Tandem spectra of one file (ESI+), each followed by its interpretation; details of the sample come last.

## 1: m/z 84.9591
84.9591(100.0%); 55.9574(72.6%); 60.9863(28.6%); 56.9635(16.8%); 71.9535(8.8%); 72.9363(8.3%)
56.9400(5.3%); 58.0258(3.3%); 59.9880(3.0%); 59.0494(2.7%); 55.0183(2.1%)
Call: Reads as inorganic or metal-containing ion. Retention 1596 s.

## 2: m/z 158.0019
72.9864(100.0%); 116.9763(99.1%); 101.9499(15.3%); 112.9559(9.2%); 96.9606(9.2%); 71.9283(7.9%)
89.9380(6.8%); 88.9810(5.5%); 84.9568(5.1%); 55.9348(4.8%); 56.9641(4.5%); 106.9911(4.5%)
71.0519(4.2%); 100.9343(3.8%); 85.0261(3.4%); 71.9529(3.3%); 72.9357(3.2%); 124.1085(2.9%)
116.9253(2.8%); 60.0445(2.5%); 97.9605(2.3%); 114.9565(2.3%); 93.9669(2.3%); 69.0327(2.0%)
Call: Reads as inorganic or metal-containing ion. Retention 1720 s.

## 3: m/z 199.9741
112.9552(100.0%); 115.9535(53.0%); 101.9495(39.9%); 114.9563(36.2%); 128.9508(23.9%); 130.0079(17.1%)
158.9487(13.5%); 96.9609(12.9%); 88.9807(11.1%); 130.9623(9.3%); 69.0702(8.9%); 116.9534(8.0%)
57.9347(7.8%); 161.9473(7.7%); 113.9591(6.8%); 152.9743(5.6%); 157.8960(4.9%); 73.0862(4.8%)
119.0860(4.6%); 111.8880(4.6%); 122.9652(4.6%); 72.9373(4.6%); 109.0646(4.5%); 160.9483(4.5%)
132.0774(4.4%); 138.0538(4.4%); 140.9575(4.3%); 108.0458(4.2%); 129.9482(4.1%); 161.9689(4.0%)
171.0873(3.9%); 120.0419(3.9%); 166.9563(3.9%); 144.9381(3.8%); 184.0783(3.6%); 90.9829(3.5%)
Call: Reads as inorganic or metal-containing ion. Retention 1800 s.

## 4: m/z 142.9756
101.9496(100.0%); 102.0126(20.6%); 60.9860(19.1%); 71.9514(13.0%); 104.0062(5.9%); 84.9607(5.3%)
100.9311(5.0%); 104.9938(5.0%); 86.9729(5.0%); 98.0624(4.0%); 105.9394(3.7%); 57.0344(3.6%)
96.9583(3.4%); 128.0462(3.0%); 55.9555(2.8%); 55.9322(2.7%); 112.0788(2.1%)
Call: Reads as inorganic or metal-containing ion. Retention 1637 s.

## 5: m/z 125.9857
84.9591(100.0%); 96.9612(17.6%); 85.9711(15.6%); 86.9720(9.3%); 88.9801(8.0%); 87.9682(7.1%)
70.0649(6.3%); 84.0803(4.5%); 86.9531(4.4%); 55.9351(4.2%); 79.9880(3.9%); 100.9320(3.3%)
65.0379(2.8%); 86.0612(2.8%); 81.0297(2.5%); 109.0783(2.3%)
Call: Reads as inorganic or metal-containing ion. Retention 1621 s.

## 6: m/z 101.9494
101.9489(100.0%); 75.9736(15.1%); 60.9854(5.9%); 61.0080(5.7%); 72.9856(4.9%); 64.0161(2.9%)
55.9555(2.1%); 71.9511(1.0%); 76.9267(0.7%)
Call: Reads as inorganic or metal-containing ion. Retention 1726 s.

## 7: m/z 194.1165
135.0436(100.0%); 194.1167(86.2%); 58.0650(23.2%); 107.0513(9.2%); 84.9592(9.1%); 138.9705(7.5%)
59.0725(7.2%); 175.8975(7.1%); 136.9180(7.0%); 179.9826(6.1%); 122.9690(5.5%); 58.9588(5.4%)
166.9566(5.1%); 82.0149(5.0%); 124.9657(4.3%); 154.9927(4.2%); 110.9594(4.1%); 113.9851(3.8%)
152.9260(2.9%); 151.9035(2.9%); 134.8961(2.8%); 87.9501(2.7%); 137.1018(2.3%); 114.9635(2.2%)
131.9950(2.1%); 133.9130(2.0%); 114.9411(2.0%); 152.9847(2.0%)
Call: Mass differences fit C3H9N to 135.0436. Small ions: 58.0650 C3H8N+. Formula candidates: C11H16NO2+ (31% of fragment height). Retention 1714 s.

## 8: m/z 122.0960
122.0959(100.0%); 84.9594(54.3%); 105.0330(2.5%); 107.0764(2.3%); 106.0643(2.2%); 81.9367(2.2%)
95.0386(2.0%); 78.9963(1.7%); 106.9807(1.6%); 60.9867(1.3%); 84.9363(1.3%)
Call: Best ion formula, uncertain: C8H12N+. Retention 1648 s.

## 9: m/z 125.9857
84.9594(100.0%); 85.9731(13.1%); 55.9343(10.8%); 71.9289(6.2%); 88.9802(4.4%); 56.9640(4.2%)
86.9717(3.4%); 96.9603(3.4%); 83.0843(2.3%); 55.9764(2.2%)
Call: Reads as inorganic or metal-containing ion. Retention 1589 s.

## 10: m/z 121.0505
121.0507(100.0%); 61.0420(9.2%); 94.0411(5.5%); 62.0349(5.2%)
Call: Best ion formula, uncertain: C5H5N4+. Retention 1570 s.

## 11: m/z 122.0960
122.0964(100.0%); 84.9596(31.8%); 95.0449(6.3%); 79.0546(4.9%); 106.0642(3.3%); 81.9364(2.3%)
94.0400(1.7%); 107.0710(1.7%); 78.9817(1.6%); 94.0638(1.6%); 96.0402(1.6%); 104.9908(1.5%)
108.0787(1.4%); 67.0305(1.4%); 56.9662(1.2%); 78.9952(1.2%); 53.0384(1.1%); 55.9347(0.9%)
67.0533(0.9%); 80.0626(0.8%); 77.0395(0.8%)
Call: Ion C8H12N+, likely [M+H]+ of C8H11N; structure open. Retention 1745 s.

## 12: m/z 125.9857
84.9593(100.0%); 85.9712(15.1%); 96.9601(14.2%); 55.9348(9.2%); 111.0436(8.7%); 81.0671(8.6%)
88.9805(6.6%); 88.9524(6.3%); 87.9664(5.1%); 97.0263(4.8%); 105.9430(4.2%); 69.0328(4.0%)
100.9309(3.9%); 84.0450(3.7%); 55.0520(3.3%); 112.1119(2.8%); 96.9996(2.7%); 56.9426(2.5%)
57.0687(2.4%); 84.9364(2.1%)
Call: Reads as inorganic or metal-containing ion. Retention 1719 s.

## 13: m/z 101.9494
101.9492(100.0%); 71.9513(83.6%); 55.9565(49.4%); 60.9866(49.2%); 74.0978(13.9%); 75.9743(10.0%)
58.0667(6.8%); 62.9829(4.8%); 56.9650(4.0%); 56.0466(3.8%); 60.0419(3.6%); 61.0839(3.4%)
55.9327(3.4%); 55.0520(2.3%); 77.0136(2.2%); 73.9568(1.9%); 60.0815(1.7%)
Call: Reads as inorganic or metal-containing ion. Retention 1694 s.

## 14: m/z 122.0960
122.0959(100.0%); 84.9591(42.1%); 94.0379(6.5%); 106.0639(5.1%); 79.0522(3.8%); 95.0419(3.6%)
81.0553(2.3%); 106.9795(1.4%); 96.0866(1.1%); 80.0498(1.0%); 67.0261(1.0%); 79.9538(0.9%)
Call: Ion C8H12N+, likely [M+H]+ of C8H11N; structure open. Retention 1519 s.

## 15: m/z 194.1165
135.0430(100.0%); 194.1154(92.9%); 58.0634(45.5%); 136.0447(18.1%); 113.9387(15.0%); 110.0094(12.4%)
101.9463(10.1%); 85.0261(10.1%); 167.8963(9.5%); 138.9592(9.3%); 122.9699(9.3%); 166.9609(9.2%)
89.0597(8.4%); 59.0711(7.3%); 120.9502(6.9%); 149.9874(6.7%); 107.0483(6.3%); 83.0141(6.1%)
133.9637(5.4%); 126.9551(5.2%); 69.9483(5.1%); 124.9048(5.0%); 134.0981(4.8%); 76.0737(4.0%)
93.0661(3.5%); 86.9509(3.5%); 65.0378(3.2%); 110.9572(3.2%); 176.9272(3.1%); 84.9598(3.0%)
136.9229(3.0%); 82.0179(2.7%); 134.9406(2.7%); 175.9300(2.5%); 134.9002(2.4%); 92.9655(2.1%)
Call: Mass differences fit C3H9N to 135.0430. Small ions: 89.0597 C4H9O2+. Retention 1777 s.

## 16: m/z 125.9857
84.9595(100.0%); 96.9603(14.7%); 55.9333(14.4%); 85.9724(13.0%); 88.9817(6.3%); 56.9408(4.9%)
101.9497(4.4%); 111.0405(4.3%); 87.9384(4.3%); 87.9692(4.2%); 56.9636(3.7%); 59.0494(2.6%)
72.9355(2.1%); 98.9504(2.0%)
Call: Reads as inorganic or metal-containing ion. Retention 1688 s.

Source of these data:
Species named by the depositors: Homo sapiens
Acquired on: 6545 Q-TOF LC/MS
Preparation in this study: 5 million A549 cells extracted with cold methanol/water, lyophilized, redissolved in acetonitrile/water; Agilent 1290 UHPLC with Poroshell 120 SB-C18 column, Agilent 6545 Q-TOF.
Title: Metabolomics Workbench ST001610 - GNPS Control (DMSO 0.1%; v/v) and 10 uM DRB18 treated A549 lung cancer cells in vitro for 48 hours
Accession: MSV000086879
